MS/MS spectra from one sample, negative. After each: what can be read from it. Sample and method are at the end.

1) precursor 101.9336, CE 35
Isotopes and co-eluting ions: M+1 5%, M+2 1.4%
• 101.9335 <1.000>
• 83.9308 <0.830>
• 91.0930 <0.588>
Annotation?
Reads as inorganic or metal-containing ion. A better scan would help confirm this. Confidence 0.78. It comes off at 9.5 min.

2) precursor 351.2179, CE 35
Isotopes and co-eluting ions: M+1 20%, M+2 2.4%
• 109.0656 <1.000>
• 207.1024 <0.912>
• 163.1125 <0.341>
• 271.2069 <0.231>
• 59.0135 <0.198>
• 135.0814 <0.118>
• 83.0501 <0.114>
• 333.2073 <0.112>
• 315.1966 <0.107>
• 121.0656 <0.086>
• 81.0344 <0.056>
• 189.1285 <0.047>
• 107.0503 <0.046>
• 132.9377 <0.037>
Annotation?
[M-H]- of C20H32O5; probably Prostaglandin E2, CCCCCC(O)C=CC1C(O)CC(=O)C1CC=CCCCC(=O)O or a near isomer. Class: Fatty Acyls. Confidence 0.87. It comes off at 9.5 min.
Peaks:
  m/z 333.2073 C20H29O4- loss of H2O
  m/z 315.1966 C20H27O3- loss of 2 H2O
  m/z 271.2069 C19H27O- loss of CH4O4
  m/z 207.1024 C12H15O3- loss of C8H16O2
  m/z 189.1285 C13H17O- loss of C7H14O4
  m/z 163.1125 C11H15O- loss of C9H16O4
  m/z 135.0814 C9H11O-
  m/z 121.0656 C8H9O-
  m/z 109.0656 C7H9O-
  m/z 107.0503 C7H7O-
  m/z 83.0501 C5H7O-
  m/z 81.0344 C5H5O-
  m/z 59.0135 C2H3O2-
Structure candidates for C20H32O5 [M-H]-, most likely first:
  Prostaglandin E2, CCCCCC(O)C=CC1C(O)CC(=O)C1CC=CCCCC(=O)O (0.26)
  CCCCCC(O)C=CC1C(O)CC2OC(=CCCC(=O)O)CCC21 (0.13)
  CCCCCCC(O)C=CC1C(=O)CC(O)C1C=CCCCC(=O)O (0.05)
  CCCCCC(O)C=CC1C(O)C2OC2C1CC=CCCCC(=O)O (0.04)
  none of these (0.52)

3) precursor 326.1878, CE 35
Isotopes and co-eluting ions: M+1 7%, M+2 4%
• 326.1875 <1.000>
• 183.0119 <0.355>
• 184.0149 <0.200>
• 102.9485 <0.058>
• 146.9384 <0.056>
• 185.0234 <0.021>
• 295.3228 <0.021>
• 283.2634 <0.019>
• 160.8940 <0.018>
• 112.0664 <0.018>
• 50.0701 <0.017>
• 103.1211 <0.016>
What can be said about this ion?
Tentatively 4-dodecan-6-ylbenzenesulfonic acid, CCCCCCC(CCCCC)c1ccc(S(=O)(=O)O)cc1 or a related isomer (C18H30O3S, [M-H]-). Class: Benzene and substituted derivatives. What was isolated is the M+1 isotope of that ion. Confidence 0.51. It comes off at 9.5 min.

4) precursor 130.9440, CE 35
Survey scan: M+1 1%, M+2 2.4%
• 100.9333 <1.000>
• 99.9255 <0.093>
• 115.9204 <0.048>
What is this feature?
Reads as inorganic or metal-containing ion. Confidence 0.80. It comes off at 9.5 min.

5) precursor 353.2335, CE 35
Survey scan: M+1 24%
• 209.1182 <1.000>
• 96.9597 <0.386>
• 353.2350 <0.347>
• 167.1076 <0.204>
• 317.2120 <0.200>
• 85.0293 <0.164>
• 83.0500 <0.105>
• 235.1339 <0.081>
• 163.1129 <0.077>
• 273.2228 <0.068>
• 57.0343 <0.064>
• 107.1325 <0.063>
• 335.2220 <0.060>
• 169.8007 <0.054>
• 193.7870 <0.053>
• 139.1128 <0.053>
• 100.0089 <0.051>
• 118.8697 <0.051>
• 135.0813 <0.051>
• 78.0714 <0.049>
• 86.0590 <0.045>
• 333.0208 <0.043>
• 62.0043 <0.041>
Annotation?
A weak lead: FA 20:3;O3, C20H34O5, [M-H]-. Confidence 0.51. It comes off at 9.5 min.
Peaks:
  m/z 353.2350 C20H33O5- (precursor)
  m/z 335.2220 C20H31O4- loss of H2O
  m/z 317.2120 C20H29O3- loss of 2 H2O
  m/z 273.2228 C19H29O- loss of CH4O4
  m/z 235.1339 C14H19O3- loss of C6H14O2
  m/z 209.1182 C12H17O3- loss of C8H16O2
  m/z 167.1076 C10H15O2- loss of C10H18O3
  m/z 163.1129 C11H15O- loss of C9H18O4
  m/z 139.1128 C9H15O-
  m/z 135.0813 C9H11O-
  m/z 85.0293 C4H5O2-
  m/z 83.0500 C5H7O-
  m/z 57.0343 C3H5O-

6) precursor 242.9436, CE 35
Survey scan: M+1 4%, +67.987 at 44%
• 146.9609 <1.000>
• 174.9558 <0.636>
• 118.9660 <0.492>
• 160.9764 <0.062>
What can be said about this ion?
Reads as inorganic or metal-containing ion. A better scan would help confirm this. Confidence 0.78. It comes off at 9.5 min.

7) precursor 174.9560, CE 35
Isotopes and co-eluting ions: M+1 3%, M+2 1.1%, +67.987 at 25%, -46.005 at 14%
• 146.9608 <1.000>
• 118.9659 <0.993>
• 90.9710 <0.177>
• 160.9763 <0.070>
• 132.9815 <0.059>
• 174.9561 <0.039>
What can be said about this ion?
Reads as calcium adduct ion (CaC3H3O6-). Confidence 0.89. It comes off at 9.5 min.

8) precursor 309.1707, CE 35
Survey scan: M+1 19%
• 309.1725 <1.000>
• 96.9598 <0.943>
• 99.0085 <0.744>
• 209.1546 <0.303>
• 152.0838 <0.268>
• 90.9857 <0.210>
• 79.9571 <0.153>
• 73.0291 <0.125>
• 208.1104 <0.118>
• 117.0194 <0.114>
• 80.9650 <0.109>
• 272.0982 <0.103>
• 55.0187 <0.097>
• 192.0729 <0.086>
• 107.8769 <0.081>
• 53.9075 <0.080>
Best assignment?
Not annotated. It comes off at 9.5 min.

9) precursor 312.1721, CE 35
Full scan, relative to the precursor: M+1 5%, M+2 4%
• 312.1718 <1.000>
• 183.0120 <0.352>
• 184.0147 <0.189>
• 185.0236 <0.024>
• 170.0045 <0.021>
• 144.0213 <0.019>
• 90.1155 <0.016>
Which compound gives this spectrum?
Likely formula C17H28O3S ([M-H]-, ion C17H27O3S-). Class: Benzene and substituted derivatives. What was isolated is the M+1 isotope of that ion. Confidence 0.93. It comes off at 9.5 min.

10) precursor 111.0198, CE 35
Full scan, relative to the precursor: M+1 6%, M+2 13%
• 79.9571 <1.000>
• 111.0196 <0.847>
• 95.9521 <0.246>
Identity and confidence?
Ion formula probably C4H3N2O2-. A better scan would help confirm this. It comes off at 9.5 min.

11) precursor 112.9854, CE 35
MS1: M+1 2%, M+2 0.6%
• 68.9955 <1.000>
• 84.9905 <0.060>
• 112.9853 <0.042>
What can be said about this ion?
Ion formula probably C2F3O2-. Confidence 0.51. It comes off at 9.5 min.
Peaks:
  m/z 112.9853 C2F3O2- (precursor)
  m/z 84.9905 CF3O- loss of CO
  m/z 68.9955 CF3- loss of CO2
Structure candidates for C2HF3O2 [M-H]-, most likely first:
  Trifluoroacetic acid, O=C(O)C(F)(F)F (0.41)
  none of these (0.59)

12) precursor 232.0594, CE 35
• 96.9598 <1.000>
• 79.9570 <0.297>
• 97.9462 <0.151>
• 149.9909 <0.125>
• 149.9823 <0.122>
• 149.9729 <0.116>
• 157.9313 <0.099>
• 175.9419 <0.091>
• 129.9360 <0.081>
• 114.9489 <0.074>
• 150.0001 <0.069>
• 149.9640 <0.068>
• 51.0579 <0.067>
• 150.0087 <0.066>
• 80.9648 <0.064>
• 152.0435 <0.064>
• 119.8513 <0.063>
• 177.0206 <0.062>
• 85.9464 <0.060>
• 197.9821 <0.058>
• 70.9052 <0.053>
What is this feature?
Reads as inorganic or metal-containing ion. Confidence 0.80. The spectrum may be mixed. It comes off at 9.5 min.

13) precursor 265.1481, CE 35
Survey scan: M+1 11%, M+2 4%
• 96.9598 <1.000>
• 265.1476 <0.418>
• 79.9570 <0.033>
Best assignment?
[M-H]- of C12H26O4S; probably Dodecyl sulfate, CCCCCCCCCCCCOS(=O)(=O)O or a near isomer. Class: Organic sulfuric acids and derivatives. Confidence 0.73. It comes off at 9.5 min.
Peaks:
  m/z 265.1476 C12H25O4S- (precursor)
  m/z 96.9598 HO4S- loss of C12H24
Structure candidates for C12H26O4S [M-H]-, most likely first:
  Dodecyl sulfate, CCCCCCCCCCCCOS(=O)(=O)O (0.73)
  none of these (0.27)

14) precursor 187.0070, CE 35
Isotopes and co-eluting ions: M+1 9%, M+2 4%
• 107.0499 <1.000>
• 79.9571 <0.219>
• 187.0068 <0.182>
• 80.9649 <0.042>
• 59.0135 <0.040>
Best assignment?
[M-H]- of C7H8O4S, probably p-Cresol sulfate, Cc1ccc(OS(=O)(=O)O)cc1. Class: Organic sulfuric acids and derivatives. Confidence 0.74. It comes off at 9.5 min.
Peaks:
  m/z 187.0068 C7H7O4S- (precursor)
  m/z 107.0499 C7H7O- (piece *Oc1ccc(C)cc1)
  m/z 80.9649 HO3S- loss of C7H6O
  m/z 59.0135 C2H3O2- loss of C5H4O2S
Structure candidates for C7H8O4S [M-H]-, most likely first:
  p-Cresol sulfate, Cc1ccc(OS(=O)(=O)O)cc1 (0.74)
  o-cresol sulfate, Cc1ccccc1OS(=O)(=O)O (0.05)
  none of these (0.21)

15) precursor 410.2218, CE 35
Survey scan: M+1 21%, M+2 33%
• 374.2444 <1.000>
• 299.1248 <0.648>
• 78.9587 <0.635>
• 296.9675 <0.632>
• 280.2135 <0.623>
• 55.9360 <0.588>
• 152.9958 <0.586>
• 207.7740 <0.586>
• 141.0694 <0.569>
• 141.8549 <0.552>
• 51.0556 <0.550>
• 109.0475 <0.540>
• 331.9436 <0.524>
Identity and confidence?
Ion formula probably C21H33ClN3O3-. This ion alone may not settle the call. Some main peaks are unassigned, so the spectrum may be mixed. It comes off at 9.5 min.

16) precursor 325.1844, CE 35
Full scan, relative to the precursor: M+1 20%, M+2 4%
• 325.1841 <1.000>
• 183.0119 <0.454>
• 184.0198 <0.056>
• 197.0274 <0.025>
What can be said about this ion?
Tentatively 4-dodecan-6-ylbenzenesulfonic acid, CCCCCCC(CCCCC)c1ccc(S(=O)(=O)O)cc1 or a related isomer (C18H30O3S, [M-H]-). Class: Benzene and substituted derivatives. Confidence 0.52. It comes off at 9.5 min.
Peaks:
  m/z 325.1841 C18H29O3S- (precursor)
  m/z 197.0274 C9H9O3S- loss of C9H20
  m/z 184.0198 C8H8O3S-•
  m/z 183.0119 C8H7O3S- loss of C10H22
Structure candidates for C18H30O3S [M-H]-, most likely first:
  4-dodecan-3-ylbenzenesulfonic acid, CCCCCCCCCC(CC)c1ccc(S(=O)(=O)O)cc1 (0.30)
  4-dodecan-2-ylbenzenesulfonic acid, CCCCCCCCCCC(C)c1ccc(S(=O)(=O)O)cc1 (0.09)
  4-dodecan-6-ylbenzenesulfonic acid, CCCCCCC(CCCCC)c1ccc(S(=O)(=O)O)cc1 (0.03)
  4-(4,6,8-trimethylnonan-3-yl)benzenesulfonic acid, CCC(c1ccc(S(=O)(=O)O)cc1)C(C)CC(C)CC(C)C (0.03)
  none of these (0.55)

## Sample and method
Species: Homo sapiens
MS platform: Thermo Fusion Tribrid Orbitrap
Preparation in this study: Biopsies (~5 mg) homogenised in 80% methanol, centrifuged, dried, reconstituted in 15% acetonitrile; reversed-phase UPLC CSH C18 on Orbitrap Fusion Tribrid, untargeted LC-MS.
Clinical group: ulcerative colitis
Material: colon biopsy
Treatment: before FMT-AID
Run details: sample source: Biopsy; factor: Pre-FMT
Study: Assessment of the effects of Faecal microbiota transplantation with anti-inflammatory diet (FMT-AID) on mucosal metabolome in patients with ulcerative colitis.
